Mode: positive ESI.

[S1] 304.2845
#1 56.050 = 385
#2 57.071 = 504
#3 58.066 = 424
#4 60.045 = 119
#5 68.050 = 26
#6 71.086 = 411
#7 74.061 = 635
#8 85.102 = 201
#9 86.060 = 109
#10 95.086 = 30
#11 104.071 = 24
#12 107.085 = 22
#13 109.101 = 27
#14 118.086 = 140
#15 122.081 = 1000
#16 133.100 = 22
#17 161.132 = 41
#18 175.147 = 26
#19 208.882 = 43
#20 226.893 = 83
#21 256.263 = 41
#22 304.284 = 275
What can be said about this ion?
Small ions: 122.081 C4H12NO3+, 118.086 C5H12NO2+, 86.060 C4H8NO+, 85.102 C6H13+, 74.061 C3H8NO+, 71.086 C5H11+. No formula scored well. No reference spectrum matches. Retention 4.6 min.

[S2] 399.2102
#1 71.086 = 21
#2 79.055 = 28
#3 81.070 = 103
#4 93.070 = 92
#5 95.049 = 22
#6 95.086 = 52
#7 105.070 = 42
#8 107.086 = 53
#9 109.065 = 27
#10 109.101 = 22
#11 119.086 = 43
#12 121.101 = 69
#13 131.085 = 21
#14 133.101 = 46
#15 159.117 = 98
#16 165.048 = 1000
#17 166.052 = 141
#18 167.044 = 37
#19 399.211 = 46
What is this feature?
Small ions: 159.117 C12H15+, 107.086 C8H11+, 95.086 C7H11+, 93.070 C7H9+, 81.070 C6H9+. No formula scored well. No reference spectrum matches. Retention 4.7 min.

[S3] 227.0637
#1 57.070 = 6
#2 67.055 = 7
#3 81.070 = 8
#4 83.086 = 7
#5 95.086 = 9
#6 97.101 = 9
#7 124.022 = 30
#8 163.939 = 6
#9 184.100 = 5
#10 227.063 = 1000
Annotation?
No formula scored well. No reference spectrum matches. Retention 4.8 min.

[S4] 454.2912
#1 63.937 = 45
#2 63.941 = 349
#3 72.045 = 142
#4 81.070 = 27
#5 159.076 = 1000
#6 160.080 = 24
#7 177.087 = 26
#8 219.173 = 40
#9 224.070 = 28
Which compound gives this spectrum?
Small ions: 159.076 C6H11N2O3+, 72.045 C3H6NO+. No formula scored well. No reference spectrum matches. Retention 4.9 min.

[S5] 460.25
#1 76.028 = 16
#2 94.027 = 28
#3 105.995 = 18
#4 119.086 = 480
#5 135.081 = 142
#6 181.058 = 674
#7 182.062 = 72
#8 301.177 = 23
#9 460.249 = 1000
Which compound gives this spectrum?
Small ions: 135.081 C9H11O+, 119.086 C9H11+. No formula scored well. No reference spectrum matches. Retention 4.9 min.

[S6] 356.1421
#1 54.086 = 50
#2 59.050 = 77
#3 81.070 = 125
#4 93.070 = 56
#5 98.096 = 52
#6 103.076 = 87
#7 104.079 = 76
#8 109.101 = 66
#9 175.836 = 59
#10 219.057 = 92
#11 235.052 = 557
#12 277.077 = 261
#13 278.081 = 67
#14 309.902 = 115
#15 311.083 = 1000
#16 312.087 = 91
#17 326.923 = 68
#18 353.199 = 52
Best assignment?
Small ions: 109.101 C8H13+, 103.076 C5H11O2+, 93.070 C7H9+, 81.070 C6H9+, 59.050 C3H7O+. No formula scored well. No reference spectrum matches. Retention 5.1 min.

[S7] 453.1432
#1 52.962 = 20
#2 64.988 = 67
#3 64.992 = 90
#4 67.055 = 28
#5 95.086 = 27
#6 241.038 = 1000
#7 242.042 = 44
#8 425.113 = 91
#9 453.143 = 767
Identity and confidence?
No formula scored well. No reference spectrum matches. Retention 5.1 min.

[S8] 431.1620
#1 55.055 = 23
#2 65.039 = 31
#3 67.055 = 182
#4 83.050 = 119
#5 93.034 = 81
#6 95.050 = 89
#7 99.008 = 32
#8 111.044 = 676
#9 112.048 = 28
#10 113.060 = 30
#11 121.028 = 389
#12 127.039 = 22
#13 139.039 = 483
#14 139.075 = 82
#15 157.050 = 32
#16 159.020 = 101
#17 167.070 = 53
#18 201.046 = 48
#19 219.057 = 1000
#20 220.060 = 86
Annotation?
Small ions: 139.039 C7H7O3+, 111.044 C6H7O2+, 95.050 C6H7O+, 93.034 C6H5O+, 83.050 C5H7O+. No formula scored well. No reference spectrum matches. Retention 5.1 min.

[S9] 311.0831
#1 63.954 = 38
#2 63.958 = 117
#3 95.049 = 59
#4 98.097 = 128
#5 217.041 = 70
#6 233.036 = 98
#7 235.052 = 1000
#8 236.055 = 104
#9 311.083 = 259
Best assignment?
Small ions: 98.097 C6H12N+, 95.049 C6H7O+. No formula scored well. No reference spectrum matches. Retention 5.1 min.

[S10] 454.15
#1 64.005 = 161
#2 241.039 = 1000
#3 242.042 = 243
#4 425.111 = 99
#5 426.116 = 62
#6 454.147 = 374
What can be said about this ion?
No formula scored well. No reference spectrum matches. Retention 5.1 min.

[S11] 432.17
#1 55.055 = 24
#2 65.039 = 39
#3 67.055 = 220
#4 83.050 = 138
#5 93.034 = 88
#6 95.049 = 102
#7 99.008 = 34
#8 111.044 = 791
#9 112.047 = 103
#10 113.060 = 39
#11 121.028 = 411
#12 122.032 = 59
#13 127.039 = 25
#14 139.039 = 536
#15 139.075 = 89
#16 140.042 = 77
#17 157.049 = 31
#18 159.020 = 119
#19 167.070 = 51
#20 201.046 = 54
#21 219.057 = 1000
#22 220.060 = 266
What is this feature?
Small ions: 139.039 C7H7O3+, 111.044 C6H7O2+, 95.049 C6H7O+, 93.034 C6H5O+, 83.050 C5H7O+. No formula scored well. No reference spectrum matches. Retention 5.1 min.

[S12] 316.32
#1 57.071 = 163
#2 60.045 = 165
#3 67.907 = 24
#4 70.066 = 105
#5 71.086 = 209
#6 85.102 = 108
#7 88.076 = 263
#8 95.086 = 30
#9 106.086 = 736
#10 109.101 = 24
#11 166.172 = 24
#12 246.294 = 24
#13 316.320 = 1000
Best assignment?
Small ions: 106.086 C4H12NO2+, 88.076 C4H10NO+, 85.102 C6H13+, 71.086 C5H11+, 70.066 C4H8N+. No formula scored well. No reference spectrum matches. Retention 5.1 min.

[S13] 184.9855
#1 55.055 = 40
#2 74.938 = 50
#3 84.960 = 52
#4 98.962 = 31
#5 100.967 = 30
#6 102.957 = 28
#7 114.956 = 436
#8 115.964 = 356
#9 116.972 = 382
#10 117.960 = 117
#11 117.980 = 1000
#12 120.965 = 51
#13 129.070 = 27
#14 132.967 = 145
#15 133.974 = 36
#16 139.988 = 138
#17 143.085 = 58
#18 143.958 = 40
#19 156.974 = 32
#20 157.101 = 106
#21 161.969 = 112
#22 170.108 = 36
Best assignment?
Reads as inorganic or metal-containing ion. Retention 5.2 min.

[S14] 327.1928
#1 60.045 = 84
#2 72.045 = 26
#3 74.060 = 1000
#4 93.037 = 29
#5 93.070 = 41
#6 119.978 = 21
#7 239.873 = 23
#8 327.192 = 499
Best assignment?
Small ions: 74.060 C3H8NO+. No formula scored well. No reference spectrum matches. Retention 5.2 min.

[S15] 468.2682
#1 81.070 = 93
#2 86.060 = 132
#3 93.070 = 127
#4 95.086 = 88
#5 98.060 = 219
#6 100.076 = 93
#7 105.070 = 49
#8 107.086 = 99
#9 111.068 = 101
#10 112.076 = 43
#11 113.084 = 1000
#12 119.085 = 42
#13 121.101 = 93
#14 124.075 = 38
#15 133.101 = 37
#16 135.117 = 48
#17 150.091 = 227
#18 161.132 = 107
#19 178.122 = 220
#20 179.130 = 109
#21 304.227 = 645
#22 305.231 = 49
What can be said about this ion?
Small ions: 161.132 C12H17+, 150.091 C9H12NO+, 107.086 C8H11+, 100.076 C5H10NO+, 98.060 C5H8NO+, 95.086 C7H11+, 93.070 C7H9+, 86.060 C4H8NO+, 81.070 C6H9+. No formula scored well. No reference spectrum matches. Retention 5.3 min.

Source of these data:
Sample origin: Euphorbiaceae
Mass spectrometer: Q-Exactive Plus
Preparation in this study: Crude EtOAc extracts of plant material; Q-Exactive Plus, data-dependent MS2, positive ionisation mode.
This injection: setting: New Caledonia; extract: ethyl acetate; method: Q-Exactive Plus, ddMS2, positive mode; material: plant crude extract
Study: New Caledonian Euphorbiaceae part1
